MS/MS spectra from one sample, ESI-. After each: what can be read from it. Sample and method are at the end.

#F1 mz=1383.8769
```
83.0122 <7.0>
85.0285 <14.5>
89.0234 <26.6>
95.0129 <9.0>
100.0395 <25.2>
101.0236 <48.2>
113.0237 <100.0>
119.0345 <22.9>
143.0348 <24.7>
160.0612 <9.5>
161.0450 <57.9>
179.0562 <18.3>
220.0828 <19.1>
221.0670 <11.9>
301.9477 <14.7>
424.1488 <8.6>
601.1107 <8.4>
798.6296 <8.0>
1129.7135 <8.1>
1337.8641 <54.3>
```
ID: Ion formula C69H127N2O25-; adduct and structure open. It comes off at 13.1 min. CE 25.

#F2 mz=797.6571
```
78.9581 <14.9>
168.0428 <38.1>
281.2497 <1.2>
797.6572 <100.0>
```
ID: Likely the lipid SM 41:2;O2 (C46H91N2O6P, [M-H]-). (p = 0.88). It comes off at 13.0 min. CE 25.
Peaks:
- 168.0428 = C4H11NO4P-
- 797.6572 = C46H90N2O6P- precursor

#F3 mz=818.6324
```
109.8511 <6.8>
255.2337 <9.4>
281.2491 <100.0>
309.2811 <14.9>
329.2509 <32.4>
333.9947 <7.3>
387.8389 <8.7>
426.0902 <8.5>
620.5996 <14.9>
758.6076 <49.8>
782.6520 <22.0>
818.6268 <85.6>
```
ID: Likely the lipid HexCer 40:1;O2 (C46H89NO8, [M+Cl]-). Another ion of the same compound would help confirm this. (p = 0.89). It comes off at 13.1 min. CE 25.
Peaks:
- 255.2337 = C16H31O2-
- 281.2491 = C18H33O2-
- 309.2811 = C20H37O2-
- 620.5996 = C40H78NO3-
- 758.6076 = C44H85ClNO6- (C2H4O2 lost)
- 782.6520 = C46H88NO8- (HCl lost)
- 818.6268 = C46H89ClNO8- precursor

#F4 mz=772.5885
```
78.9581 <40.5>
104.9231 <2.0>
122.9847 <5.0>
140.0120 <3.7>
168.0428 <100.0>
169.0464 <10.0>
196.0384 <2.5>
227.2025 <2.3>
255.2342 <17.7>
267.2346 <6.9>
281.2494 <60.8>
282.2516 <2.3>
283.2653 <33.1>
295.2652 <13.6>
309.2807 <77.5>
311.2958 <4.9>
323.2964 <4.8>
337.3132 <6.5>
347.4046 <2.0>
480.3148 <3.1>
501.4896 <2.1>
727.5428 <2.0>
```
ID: C43H83NO8P-; most likely C43H84NO8P as [M-H]-. No structure assigned. Class: Glycerophospholipids. (p = 0.75) The spectrum may be mixed. It comes off at 12.9 min. CE 25.
Peaks:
- 122.9847 = C2H4O4P-
- 168.0428 = C4H11NO4P-
- 255.2342 = C16H31O2-
- 267.2346 = C17H31O2-
- 281.2494 = C18H33O2-
- 283.2653 = C18H35O2-
- 295.2652 = C19H35O2-
- 309.2807 = C20H37O2-
- 311.2958 = C20H39O2-
- 323.2964 = C21H39O2-
- 337.3132 = C22H41O2-
Candidates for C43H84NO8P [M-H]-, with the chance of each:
- 7% CCCCCCC=CCCCCCCCCCCCC(=O)OC(COC(=O)CCCCCCCCCCCCCCC)COP(=O)(O)OCCN(C)C
- 7% PE-NMe2(18:1(11Z)/18:0), CCCCCCC=CCCCCCCCCCC(=O)OCC(COP(=O)(O)OCCN(C)C)OC(=O)CCCCCCCCCCCCCCCCC
- 5% PE-NMe2(14:0/22:1(13Z)), CCCCCCCCC=CCCCCCCCCCCCC(=O)OC(COC(=O)CCCCCCCCCCCCC)COP(=O)(O)OCCN(C)C
- 4% PE-NMe2(20:1(11Z)/16:0), CCCCCCCCC=CCCCCCCCCCC(=O)OCC(COP(=O)(O)OCCN(C)C)OC(=O)CCCCCCCCCCCCCCC
- 77% other

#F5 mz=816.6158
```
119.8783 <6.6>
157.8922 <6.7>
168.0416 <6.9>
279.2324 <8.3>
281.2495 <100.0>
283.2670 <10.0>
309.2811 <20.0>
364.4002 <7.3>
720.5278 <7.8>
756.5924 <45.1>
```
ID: Ion formula probably C45H87NO9P-. (p = 0.58). It comes off at 13.0 min. CE 25.
Peaks:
- 281.2495 = C18H33O2-
- 309.2811 = C20H37O2-
- 756.5924 = C43H83NO7P- (C2H4O2 lost)

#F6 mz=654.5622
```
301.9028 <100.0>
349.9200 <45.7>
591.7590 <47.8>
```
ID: Ion formula C40H77ClNO3-; adduct and structure open. Another ion of the same compound would help confirm this. Much of the strong signal is not assigned to this ion. It comes off at 13.0 min. CE 25.

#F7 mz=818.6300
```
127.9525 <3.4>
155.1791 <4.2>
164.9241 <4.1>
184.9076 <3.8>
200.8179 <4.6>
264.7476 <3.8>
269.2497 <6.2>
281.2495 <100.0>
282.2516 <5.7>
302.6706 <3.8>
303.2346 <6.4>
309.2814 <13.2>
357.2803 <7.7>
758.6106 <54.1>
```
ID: Tentatively the lipid PC O-36:1 (C44H88NO7P, [M+HCOO]-). (p = 0.59). It comes off at 13.0 min. CE 25.
Peaks:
- 269.2497 = C17H33O2-
- 281.2495 = C18H33O2-
- 303.2346 = C20H31O2-
- 309.2814 = C20H37O2-
- 357.2803 = C24H37O2-
- 758.6106 = C43H85NO7P- (C2H4O2 lost)

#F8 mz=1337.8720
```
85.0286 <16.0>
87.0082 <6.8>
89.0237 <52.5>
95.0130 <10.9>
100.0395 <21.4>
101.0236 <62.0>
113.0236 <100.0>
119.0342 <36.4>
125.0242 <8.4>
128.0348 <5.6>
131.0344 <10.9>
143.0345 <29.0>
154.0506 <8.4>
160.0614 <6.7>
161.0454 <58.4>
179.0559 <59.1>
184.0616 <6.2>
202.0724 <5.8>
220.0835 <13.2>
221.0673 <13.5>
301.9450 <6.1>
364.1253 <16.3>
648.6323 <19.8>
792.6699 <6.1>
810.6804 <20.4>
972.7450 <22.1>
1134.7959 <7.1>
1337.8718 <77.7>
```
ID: Ion formula C68H125N2O23-; adduct and structure open. It comes off at 13.2 min. CE 25.

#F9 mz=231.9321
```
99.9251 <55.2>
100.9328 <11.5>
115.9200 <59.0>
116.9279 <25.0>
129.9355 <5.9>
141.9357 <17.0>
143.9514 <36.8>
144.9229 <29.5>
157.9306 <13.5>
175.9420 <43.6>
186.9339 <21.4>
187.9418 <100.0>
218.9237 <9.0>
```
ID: Likely inorganic or metal-containing ion. (p = 0.80). It comes off at 13.0 min. CE 25.

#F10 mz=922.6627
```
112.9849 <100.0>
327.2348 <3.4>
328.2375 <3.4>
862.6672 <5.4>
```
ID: Ion formula probably C50H91F3NO10-. Another ion of the same compound would help confirm this. It comes off at 13.2 min. CE 25.

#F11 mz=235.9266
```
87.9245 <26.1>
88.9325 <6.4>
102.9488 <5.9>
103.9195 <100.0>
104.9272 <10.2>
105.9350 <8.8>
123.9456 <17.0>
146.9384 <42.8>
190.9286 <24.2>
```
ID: Likely inorganic or metal-containing ion. (p = 0.80). It comes off at 13.0 min. CE 25.

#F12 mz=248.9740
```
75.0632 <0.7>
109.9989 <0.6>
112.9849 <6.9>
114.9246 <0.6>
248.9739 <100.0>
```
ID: Likely inorganic or metal-containing ion. (p = 0.65). It comes off at 13.1 min. CE 25.

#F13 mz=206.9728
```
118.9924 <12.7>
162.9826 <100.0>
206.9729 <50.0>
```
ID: Likely inorganic or metal-containing ion. A better scan would help confirm this. (p = 0.78). It comes off at 13.0 min. CE 25.

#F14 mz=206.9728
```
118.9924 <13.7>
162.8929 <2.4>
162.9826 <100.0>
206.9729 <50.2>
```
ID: Likely inorganic or metal-containing ion. (p = 0.80). It comes off at 13.1 min. CE 25.

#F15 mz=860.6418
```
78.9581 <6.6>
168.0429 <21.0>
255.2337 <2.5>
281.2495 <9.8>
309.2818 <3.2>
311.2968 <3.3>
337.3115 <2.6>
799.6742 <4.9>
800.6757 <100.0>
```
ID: Ion formula probably C47H91NO10P-. Much of the strong signal is not assigned to this ion. The spectrum may be mixed. It comes off at 13.1 min. CE 25.

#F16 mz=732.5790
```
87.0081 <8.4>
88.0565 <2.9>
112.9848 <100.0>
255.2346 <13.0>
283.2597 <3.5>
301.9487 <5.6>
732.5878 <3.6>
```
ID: Ion formula C42H77F3NO5-; adduct and structure open. Another ion of the same compound would help confirm this. It comes off at 13.2 min. CE 25.

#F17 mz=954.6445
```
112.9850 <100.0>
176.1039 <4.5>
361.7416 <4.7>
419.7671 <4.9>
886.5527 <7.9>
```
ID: Ion formula probably C50H94NNaO12P-. Another ion of the same compound would help confirm this. (p = 0.52). It comes off at 13.0 min. CE 25.
Peaks:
- 112.9850 = C2H2NaO4-

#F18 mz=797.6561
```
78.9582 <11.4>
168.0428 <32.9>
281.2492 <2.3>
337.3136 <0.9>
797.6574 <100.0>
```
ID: Likely the lipid SM 41:2;O2 (C46H91N2O6P, [M-H]-). (p = 0.88). It comes off at 13.1 min. CE 25.
Peaks:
- 168.0428 = C4H11NO4P-
- 281.2492 = C18H33O2-
- 797.6574 = C46H90N2O6P- precursor

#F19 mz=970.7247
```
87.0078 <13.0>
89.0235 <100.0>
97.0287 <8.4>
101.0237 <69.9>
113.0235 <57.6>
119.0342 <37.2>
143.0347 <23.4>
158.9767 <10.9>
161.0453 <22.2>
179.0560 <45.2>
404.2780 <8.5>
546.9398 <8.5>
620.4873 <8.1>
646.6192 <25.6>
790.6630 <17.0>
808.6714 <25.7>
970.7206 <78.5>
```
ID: Ion formula C54H100NO13-; adduct and structure open. It comes off at 12.9 min. CE 25.

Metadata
Source: Homo sapiens
Mass spectrometer: ABI Sciex 6600 TripleTOF
Sample: strain: PLC/PRF/5 (PLC) hepatocellular carcinoma cell line; material: Cultured cells; genotype: circLARP2 knockout; chromatography: HILIC; ACQUITY UPLC BEH Amide (100 x 2.1mm,1.7um)
Title: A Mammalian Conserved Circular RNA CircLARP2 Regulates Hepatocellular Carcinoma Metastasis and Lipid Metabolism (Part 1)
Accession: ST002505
